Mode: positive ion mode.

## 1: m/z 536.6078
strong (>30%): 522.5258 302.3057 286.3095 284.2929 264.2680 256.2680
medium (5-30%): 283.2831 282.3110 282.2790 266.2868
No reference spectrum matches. No confident formula. It comes off at 10.3 min.

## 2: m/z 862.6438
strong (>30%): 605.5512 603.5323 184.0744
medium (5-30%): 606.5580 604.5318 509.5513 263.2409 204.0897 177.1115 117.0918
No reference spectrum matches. No confident formula. Low-mass fragments fit 117.0918 C6H13O2+. It comes off at 8.7 min.

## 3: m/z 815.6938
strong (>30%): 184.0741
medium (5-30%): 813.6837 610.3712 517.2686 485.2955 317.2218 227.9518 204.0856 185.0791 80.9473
A weak lead: SM 42:1;O2, C47H95N2O6P, [M+H]+. A better scan would help confirm this. Estimated probability 0.68. It comes off at 6.8 min.

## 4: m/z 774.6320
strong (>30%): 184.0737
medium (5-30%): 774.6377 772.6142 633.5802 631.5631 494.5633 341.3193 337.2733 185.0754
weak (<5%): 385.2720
A weak lead: PC O-36:1, C44H88NO7P, [M+H]+. A better scan would help confirm this. Estimated probability 0.58. It comes off at 8.6 min.
Assigned peaks: m/z 337.2733 C21H37O3+ | m/z 341.3193 C25H41+ | m/z 494.5633 C34H72N+ | m/z 631.5631 C41H75O4+ loss of C3H14NO3P | m/z 633.5802 C41H77O4+ loss of C3H12NO3P | m/z 774.6377 C44H89NO7P+ (precursor)

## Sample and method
Mass spectrometer: maXis
Run details: run type: blank
Data set: WinCF pH Experiments
Keywords: cystic fibrosis
MassIVE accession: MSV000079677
